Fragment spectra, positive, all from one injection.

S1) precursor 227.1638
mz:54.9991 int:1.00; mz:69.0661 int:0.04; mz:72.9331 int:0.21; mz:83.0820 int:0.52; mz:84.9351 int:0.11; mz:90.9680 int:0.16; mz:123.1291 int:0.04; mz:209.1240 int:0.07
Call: The ion is C13H23O3+. A better scan would help confirm this. Some main peaks are unassigned, so the spectrum may be mixed. Observed at 256 s.

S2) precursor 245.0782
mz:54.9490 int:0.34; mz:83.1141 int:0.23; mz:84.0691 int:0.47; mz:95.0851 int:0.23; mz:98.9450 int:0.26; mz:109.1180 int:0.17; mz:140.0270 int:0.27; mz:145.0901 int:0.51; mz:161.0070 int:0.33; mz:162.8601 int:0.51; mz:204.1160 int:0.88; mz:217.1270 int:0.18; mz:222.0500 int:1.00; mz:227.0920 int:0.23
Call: No confident match or formula. Observed at 260 s.

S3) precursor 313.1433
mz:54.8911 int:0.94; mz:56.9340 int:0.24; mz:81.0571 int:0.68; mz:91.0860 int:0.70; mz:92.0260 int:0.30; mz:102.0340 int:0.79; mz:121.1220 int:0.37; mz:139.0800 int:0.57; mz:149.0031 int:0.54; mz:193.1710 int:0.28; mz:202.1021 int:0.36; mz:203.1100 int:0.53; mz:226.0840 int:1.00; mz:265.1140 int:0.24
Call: Unknown. Observed at 254 s.

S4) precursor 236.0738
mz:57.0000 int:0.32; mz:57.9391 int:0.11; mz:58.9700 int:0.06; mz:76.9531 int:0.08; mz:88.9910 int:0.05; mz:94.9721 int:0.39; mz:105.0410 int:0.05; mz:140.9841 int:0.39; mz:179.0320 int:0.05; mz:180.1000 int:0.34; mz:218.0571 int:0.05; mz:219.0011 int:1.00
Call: Ion formula probably C12H14NO2S+. A better scan would help confirm this. Some main peaks are unassigned, so the spectrum may be mixed. Observed at 260 s.

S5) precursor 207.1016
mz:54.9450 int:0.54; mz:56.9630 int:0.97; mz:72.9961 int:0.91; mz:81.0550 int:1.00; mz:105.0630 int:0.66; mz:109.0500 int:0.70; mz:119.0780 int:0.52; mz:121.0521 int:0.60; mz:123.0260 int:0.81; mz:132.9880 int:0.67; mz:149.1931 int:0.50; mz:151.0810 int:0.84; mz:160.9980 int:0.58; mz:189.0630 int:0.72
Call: Ion formula probably C12H15O3+. Some main peaks are unassigned, so the spectrum may be mixed. Observed at 252 s.

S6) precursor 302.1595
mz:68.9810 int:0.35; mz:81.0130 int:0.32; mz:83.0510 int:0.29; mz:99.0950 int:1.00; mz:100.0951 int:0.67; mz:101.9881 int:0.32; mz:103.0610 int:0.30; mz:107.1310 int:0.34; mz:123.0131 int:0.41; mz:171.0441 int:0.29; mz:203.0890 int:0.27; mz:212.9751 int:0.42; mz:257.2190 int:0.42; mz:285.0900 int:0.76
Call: The ion is C14H24NO6+. A better scan would help confirm this. Some main peaks are unassigned, so the spectrum may be mixed. Observed at 257 s.

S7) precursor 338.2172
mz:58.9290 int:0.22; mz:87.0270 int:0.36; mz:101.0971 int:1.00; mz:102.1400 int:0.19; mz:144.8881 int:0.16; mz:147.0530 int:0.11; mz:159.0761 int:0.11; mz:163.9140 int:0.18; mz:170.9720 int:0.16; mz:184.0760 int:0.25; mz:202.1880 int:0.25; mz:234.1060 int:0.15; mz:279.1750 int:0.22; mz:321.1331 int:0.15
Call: Not annotated. Observed at 253 s.

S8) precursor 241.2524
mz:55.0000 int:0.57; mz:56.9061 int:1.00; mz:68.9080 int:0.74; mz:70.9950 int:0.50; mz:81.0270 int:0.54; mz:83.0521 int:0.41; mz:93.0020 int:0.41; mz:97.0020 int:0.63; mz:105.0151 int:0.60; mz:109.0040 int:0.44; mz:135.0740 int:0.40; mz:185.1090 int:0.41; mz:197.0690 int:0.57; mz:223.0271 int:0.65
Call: Ion formula probably C16H33O+. Some main peaks are unassigned, so the spectrum may be mixed. Observed at 257 s.

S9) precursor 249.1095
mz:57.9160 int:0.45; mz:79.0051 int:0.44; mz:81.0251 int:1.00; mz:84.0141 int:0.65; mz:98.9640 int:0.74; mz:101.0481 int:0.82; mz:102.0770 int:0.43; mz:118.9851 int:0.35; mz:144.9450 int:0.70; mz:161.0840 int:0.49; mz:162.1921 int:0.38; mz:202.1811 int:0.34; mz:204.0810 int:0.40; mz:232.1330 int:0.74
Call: The ion is C12H18NaO4+. Another ion of the same compound would help confirm this. Some main peaks are unassigned, so the spectrum may be mixed. Observed at 259 s.

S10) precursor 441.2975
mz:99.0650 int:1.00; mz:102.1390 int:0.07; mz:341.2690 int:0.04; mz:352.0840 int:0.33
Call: Ion formula probably C26H42NaO4+. Another ion of the same compound would help confirm this. Observed at 256 s.

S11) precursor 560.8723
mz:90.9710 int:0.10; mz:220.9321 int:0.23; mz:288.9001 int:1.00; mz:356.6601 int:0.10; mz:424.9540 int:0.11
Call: Likely inorganic or metal-containing ion. (p = 0.65). Observed at 252 s.

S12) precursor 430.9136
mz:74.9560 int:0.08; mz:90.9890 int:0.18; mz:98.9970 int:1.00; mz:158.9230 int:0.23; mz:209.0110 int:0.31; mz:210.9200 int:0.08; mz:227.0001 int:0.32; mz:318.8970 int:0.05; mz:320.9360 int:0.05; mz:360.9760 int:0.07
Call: Likely inorganic or metal-containing ion. A better scan would help confirm this. (p = 0.77). Observed at 257 s.

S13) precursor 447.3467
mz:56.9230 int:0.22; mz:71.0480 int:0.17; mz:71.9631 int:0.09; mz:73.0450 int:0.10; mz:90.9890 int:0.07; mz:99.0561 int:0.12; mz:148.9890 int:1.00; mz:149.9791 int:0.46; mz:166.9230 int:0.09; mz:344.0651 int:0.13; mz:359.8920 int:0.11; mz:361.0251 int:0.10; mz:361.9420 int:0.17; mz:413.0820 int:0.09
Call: Ion formula probably C28H47O4+. Some main peaks are unassigned, so the spectrum may be mixed. Observed at 256 s.

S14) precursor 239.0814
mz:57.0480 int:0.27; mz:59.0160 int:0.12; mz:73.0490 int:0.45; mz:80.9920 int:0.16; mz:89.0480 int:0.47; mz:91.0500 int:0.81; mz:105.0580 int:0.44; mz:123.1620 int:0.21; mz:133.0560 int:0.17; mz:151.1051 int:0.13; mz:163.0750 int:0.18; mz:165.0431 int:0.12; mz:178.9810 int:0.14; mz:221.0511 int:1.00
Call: Unknown. Observed at 257 s.

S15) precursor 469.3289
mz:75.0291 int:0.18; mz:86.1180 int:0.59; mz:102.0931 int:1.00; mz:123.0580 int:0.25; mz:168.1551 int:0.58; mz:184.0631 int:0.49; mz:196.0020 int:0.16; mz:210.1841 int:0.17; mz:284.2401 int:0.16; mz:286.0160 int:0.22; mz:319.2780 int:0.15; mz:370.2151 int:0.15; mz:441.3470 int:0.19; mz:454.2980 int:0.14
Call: Ion formula probably C28H46NaO4+. Another ion of the same compound would help confirm this. Observed at 258 s.

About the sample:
Species: Homo sapiens
MS platform: Orbitrap Eclipse
Study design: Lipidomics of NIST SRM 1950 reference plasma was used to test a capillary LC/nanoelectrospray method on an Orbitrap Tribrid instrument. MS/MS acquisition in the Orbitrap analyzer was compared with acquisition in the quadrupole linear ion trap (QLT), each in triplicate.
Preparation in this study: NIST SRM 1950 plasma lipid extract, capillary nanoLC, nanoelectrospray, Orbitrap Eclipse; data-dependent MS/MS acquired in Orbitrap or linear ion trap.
Method: MS/MS in quadrupole linear ion trap
Material: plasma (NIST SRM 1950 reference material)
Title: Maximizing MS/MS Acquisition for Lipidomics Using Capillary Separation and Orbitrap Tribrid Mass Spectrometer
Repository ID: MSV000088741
